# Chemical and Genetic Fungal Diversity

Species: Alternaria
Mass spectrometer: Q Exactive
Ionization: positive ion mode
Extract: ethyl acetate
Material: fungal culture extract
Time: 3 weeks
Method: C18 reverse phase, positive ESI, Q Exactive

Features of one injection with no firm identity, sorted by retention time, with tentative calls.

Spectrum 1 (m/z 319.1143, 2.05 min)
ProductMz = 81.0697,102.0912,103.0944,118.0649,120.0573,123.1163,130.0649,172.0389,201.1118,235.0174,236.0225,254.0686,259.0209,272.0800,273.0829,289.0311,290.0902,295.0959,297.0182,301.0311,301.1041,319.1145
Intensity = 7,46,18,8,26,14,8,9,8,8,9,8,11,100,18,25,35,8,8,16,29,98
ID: Tentative composition C15H20NaO6+. This ion alone may not settle the call. Much of the strong signal is not assigned to this ion.

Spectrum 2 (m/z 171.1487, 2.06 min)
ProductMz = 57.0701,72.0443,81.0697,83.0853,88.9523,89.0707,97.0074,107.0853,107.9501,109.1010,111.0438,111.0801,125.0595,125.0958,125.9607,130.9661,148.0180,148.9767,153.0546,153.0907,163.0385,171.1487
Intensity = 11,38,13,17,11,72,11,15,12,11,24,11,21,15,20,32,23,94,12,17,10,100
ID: Tentative composition C9H19N2O+.

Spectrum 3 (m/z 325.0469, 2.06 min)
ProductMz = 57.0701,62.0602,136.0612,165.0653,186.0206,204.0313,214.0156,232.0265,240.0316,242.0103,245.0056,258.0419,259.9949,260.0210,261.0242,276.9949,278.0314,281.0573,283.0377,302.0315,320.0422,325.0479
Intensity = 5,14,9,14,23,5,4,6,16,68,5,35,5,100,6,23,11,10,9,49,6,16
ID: Losses from the precursor: CO2 to 281.0573. Fragments with one fitting formula: 136.0612 C5H6N5+, 62.0602 C2H8NO+. No formula scored well. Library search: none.

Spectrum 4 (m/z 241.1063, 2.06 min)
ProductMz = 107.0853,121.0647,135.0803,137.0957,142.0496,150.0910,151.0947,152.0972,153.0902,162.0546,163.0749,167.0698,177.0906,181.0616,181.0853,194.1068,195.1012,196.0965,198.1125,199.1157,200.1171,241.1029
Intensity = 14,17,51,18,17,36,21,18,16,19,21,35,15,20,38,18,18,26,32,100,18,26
assignment = C8H11+,C8H9O+,C9H11O+,C9H13O+,-,-,-,-,C9H13O2+ (loss of C3H4O3),-,C10H11O2+ (loss of C2H6O3),C9H11O3+ (loss of C3H6O2),C11H13O2+ (loss of CH2O2 + H2O),-,C10H13O3+ (loss of C2H4O2),-,C11H15O3+ (loss of CH2O2),-,-,-,-,-
ID: Ion C12H17O5+, likely [M+H]+ of C12H16O5; structure open. Estimated probability 0.70.

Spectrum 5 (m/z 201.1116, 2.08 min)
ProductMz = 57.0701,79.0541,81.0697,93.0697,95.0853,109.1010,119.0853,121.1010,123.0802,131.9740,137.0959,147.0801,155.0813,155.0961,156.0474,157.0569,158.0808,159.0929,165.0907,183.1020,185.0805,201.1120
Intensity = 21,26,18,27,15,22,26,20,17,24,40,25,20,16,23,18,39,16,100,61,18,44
assignment = C4H9+,C6H7+,C6H9+,C7H9+,C7H11+,C8H13+ (loss of C2H4O4),C9H11+ (loss of CH6O4),-,C8H11O+ (loss of C2H6O3),-,C9H13O+ (loss of CH2O2 + H2O),C10H11O+ (loss of 3 H2O),-,-,-,-,-,-,C10H13O2+ (loss of 2 H2O),C10H15O3+ (loss of H2O),C9H13O4+ (loss of CH4),C10H17O4+ precursor
ID: Ion C10H17O4+, likely [M+H]+ of C10H16O4; structure open. Estimated probability 0.76.

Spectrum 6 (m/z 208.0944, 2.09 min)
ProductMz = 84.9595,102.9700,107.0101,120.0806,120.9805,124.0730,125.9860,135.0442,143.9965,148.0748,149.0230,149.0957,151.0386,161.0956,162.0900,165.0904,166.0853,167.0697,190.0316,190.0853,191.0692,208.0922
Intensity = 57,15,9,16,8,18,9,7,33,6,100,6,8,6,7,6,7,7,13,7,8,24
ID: Tentative composition C9H15NNaO3+. This ion alone may not settle the call. Much of the strong signal is not assigned to this ion.

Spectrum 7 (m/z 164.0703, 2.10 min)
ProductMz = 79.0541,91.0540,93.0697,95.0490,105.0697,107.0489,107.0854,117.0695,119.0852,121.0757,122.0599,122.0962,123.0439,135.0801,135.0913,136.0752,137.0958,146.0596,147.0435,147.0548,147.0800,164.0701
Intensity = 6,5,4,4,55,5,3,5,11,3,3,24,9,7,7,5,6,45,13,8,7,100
assignment = C6H7+ (loss of C3H3NO2),C7H7+ (loss of C2H3NO2),C7H9+ (loss of C2HNO2),C6H7O+ (loss of C3H3NO),C8H9+ (loss of CHNO2),C7H7O+ (loss of C2H3NO),-,-,-,-,C7H8NO+ (loss of C2H2O),-,C7H7O2+ (loss of C2H3N),-,-,C8H10NO+ (loss of CO),-,C9H8NO+ (loss of H2O),C9H7O2+ (loss of NH3),-,-,C9H10NO2+ precursor
ID: Tentative composition C9H10NO2+. Estimated probability 0.78.

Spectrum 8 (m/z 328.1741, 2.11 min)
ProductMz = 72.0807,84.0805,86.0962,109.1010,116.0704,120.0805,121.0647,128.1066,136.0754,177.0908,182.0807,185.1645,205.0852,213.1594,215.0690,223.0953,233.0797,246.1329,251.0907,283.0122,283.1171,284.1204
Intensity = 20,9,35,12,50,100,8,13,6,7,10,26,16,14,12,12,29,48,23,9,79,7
assignment = -,-,-,C8H13+,-,-,C8H9O+,-,-,C11H13O2+,C9H12NO3+,-,-,-,C13H11O3+,C12H15O4+,C13H13O4+ (loss of C3H13NO2),C11H20NO5+ (loss of C5H6O),C13H15O5+ (loss of C3H11NO),-,C14H19O6+ (loss of C2H7N),-
ID: Tentative composition C16H26NO6+. This scan alone may not settle the call. Estimated probability 0.72.

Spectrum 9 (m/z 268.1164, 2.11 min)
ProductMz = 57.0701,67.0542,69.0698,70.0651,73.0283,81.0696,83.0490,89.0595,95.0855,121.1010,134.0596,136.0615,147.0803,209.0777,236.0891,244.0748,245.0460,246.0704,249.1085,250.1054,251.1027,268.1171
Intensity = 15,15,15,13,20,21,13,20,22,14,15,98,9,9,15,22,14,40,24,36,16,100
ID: Tentative composition C13H18NO5+. This scan alone may not settle the call.

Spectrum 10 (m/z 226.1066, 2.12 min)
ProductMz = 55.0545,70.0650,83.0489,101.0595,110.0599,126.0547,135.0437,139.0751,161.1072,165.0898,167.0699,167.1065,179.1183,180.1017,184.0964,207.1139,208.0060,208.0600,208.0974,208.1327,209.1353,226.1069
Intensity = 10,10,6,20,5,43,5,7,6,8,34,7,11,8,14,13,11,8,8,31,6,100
assignment = C4H7+,C4H8N+,C5H7O+,C5H9O2+,C6H8NO+,C6H8NO2+,C8H7O2+ (loss of C3H9NO2),C8H11O2+ (loss of C3H5NO2),-,C10H13O2+ (loss of CH3NO2),C9H11O3+ (loss of C2H5NO),C10H15O2+ (loss of CHNO2),-,C10H14NO2+ (loss of CH2O2),C9H14NO3+ (loss of C2H2O),-,-,-,-,-,-,C11H16NO4+ precursor
ID: Ion C11H16NO4+, likely [M+H]+ of C11H15NO4; structure open. Estimated probability 0.84.

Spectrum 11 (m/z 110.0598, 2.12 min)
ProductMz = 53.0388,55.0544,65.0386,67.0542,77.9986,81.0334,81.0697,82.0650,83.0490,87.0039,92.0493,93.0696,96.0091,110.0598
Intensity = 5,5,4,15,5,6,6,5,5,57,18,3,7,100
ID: Ion C6H8NO+, likely [M+H]+ of C6H7NO; structure open.

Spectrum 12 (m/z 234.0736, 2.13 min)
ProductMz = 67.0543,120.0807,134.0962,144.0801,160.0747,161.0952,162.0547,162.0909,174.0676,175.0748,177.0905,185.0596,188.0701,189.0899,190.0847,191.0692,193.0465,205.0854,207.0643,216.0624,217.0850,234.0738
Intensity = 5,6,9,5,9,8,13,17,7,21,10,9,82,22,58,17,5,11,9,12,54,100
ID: Tentative composition C10H13NNaO4+. This ion alone may not settle the call.

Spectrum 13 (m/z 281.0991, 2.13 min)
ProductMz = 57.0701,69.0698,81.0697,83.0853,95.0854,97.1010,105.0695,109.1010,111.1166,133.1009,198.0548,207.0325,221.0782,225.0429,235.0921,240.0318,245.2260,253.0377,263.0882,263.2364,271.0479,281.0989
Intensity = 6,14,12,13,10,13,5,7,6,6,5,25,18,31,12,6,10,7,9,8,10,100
assignment = C4H9+,C5H9+,C6H9+,C6H11+,C7H11+,C7H13+,C8H9+,C8H13+,C8H15+,C10H13+,-,-,C10H14NaO4+ (loss of C2H4O2),-,-,-,-,-,C12H16NaO5+ (loss of H2O),-,-,C12H18NaO6+ precursor
ID: Tentative composition C12H18NaO6+. Estimated probability 0.59.

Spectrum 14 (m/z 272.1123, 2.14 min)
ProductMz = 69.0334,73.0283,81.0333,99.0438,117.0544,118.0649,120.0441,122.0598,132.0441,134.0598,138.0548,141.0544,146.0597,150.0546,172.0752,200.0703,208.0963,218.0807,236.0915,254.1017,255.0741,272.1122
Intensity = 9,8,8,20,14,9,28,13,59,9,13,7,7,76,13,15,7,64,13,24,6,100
assignment = C4H5O+,C3H5O2+,C5H5O+,C5H7O2+,C5H9O3+,C8H8N+,C7H6NO+,C7H8NO+,C8H6NO+,C8H8NO+,C7H8NO2+ from *Nc1ccccc1C(=O)O,C7H9O3+,C9H8NO+,C8H8NO2+ from *CNc1ccccc1C(=O)O,C11H10NO+,C12H10NO2+ (loss of H8O4),C11H14NO3+ (loss of CH2O2 + H2O),C12H12NO3+ (loss of 3 H2O),C12H14NO4+ (loss of 2 H2O),C12H16NO5+ (loss of H2O),-,C12H18NO6+ precursor
ID: Likely O=C(O)c1ccccc1NCC(O)C(O)C(O)CO (C12H17NO6, [M+H]+). Class: Benzene and substituted derivatives. Estimated probability 0.70.
Ranked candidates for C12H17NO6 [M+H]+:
  O=C(O)c1ccccc1NCC(O)C(O)C(O)CO 70%
  not listed 30%

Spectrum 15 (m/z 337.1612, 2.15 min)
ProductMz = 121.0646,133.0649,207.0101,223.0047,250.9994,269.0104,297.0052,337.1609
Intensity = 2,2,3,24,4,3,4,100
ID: Tentative composition C16H26NaO6+. This ion alone may not settle the call.
